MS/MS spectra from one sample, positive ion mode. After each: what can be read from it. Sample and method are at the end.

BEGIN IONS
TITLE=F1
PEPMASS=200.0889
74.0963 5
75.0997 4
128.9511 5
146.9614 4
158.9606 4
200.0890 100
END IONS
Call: Composition C7H15NNaO4+; not identified further. Another ion of the same compound would help confirm this. RT 8.7 min.

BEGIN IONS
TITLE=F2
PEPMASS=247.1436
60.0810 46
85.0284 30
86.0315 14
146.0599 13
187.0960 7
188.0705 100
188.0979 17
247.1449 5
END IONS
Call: Likely Hypaphorine, C[N+](C)(C)C(Cc1c[nH]c2ccccc12)C(=O)O (C14H19N2O2, [M]+). Likely class: Carboxylic acids and derivatives. RT 8.8 min.
Possible structures for C14H19N2O2 [M]+ (probability): Hypaphorine, C[N+](C)(C)C(Cc1c[nH]c2ccccc12)C(=O)O 0.84 | none of these 0.16
Assigned peaks: m/z 60.0810 C3H10N+ protonated trimethylamine | m/z 85.0284 C4H5O2+ | m/z 146.0599 C9H8NO+ | m/z 188.0705 C11H10NO2+ (loss of C3H9N) | m/z 247.1449 precursor

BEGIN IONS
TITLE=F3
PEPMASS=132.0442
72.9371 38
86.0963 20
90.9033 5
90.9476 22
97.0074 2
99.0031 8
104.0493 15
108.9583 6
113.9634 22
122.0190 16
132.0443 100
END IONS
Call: Losses from the precursor: CO to 104.0493. By mass alone: 104.0493 C7H6N+. RT 8.8 min.

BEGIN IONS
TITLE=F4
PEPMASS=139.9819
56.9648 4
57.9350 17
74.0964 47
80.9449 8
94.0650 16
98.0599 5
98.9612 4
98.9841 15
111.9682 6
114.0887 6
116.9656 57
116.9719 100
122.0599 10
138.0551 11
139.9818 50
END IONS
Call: Likely inorganic or metal-containing ion. RT 8.8 min.

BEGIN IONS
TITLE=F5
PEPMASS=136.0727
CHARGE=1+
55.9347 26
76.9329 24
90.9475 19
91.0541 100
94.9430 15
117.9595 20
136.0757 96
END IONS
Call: Likely inorganic or metal-containing ion. This scan alone may not settle the call. RT 8.7 min.

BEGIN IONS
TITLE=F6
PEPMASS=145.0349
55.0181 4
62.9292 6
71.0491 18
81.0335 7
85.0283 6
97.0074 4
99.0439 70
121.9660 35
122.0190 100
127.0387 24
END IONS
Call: By mass alone: 99.0439 C5H7O2+, 85.0283 C4H5O2+. RT 8.8 min.

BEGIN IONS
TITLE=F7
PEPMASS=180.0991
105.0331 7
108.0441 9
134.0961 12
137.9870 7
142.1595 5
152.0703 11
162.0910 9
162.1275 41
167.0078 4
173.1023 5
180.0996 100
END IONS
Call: Composition C8H15NNaO2+; not identified further. Another ion of the same compound would help confirm this. RT 8.5 min.

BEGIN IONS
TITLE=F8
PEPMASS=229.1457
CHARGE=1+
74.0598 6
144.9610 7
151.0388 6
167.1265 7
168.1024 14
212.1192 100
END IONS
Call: Losses from the precursor: NH3 to 212.1192. RT 8.7 min.

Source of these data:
Species: Homo sapiens
Run details: material: plasma (reference material SRM 1950); method: LC-MS/MS positive, data-dependent MS2 setting IE2
Study: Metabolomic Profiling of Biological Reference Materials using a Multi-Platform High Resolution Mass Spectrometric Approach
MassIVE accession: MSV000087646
